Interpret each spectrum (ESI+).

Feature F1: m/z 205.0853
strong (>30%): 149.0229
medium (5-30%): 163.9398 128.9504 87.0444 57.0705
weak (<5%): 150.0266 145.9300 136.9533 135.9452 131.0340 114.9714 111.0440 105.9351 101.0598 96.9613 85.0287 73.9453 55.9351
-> Tentatively Monobutyl phthalate, CCCCOC(=O)c1ccccc1C(=O)O (C12H14O4, [M+H-H2O]+). Confidence 0.64. RT = 476 s.
Assigned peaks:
- 57.0705 C4H9+ (C8H4O3 lost)
- 87.0444 C4H7O2+ (C8H6O lost)
- 149.0229 C8H5O3+ (C4H8 lost)
Ranked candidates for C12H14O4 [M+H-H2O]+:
- Monobutyl phthalate, CCCCOC(=O)c1ccccc1C(=O)O (0.64)
- something else (0.36)

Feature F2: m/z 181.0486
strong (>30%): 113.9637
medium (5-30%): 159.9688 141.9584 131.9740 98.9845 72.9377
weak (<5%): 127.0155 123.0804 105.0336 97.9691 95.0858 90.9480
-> Tentative composition C9H9O4+. A better scan would help confirm this. Much of the strong signal is not assigned to this ion. RT = 476 s

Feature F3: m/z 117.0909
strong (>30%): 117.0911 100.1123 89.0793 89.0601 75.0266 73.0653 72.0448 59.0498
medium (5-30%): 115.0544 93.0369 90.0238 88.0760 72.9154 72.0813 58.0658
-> Tentative composition C6H13O2+. Possibly formed in the source. Confidence 0.76. RT = 477 s.
Assigned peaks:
- 59.0498 C3H7O+ (C3H6O lost)
- 73.0653 C4H9O+ (C2H4O lost)
- 89.0601 C4H9O2+ (C2H4 lost)
- 117.0911 precursor

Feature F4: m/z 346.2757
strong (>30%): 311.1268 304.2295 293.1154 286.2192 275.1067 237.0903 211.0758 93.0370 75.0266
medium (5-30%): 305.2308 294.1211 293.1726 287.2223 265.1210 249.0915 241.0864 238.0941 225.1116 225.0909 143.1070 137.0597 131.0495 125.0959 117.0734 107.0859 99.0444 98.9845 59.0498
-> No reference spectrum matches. No confident formula. Precursor loses C3H6 to 304.2295. Small ions: 143.1070 C8H15O2+, 107.0859 C8H11+, 59.0498 C3H7O+. RT = 479 s

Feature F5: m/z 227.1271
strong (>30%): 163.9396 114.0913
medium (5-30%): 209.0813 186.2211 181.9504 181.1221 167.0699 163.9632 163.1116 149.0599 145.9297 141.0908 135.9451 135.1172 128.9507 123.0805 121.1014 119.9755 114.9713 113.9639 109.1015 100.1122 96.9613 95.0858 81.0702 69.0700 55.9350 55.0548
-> Likely formula C12H18O4 ([M+H]+, ion C12H19O4+). Much of the strong signal is not assigned to this ion. RT = 479 s

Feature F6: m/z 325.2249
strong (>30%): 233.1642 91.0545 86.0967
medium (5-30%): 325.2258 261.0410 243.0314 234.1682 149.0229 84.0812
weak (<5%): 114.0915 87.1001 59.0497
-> [M]+ of C21H29N2O, probably Denatonium, CC[N+](CC)(CC(=O)Nc1c(C)cccc1C)Cc1ccccc1. Confidence 0.88. RT = 480 s.
Assigned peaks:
- 84.0812 C5H10N+
- 86.0967 C5H12N+
- 91.0545 C7H7+ benzyl/tropylium
- 233.1642 C14H21N2O+ (C7H8 lost)
- 325.2258 precursor
Ranked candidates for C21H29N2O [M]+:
- Denatonium, CC[N+](CC)(CC(=O)Nc1c(C)cccc1C)Cc1ccccc1 (0.88)
- something else (0.12)

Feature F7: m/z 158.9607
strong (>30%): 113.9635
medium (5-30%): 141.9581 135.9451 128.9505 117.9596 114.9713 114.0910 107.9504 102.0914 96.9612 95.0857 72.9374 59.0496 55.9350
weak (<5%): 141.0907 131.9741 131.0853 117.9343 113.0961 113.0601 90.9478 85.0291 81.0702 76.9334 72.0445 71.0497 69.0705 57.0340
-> Reads as iron adduct ion (FeC3H5NO3+). Confidence 0.97. RT = 481 s

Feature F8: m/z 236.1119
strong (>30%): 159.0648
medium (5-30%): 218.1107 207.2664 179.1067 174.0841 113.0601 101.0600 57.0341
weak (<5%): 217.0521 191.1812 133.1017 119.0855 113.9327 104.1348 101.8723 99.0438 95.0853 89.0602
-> [M+NH4]+ of C9H14O6, probably triacetin, CC(=O)OCC(COC(C)=O)OC(C)=O. Likely class: Carboxylic acids and derivatives. Confidence 0.72. RT = 482 s.
Assigned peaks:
- 57.0341 C3H5O+ (C6H13NO5 lost)
- 89.0602 C4H9O2+ (C5H9NO4 lost)
- 95.0853 C7H11+ (C2H7NO6 lost)
- 99.0438 C5H7O2+ (C4H11NO4 lost)
- 101.0600 C5H9O2+ (C4H9NO4 lost)
- 113.0601 C6H9O2+ (C3H9NO4 lost)
- 159.0648 C7H11O4+ (C2H7NO2 lost)
Ranked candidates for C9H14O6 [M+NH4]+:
- triacetin, CC(=O)OCC(COC(C)=O)OC(C)=O (0.72)
- 1,1-diacetyloxypropan-2-yl acetate, CC(=O)OC(C)C(OC(C)=O)OC(C)=O (0.06)
- something else (0.22)

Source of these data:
Organisms in the study include: Bacteria, Fungi
MS platform: Q Exactive Plus
Sample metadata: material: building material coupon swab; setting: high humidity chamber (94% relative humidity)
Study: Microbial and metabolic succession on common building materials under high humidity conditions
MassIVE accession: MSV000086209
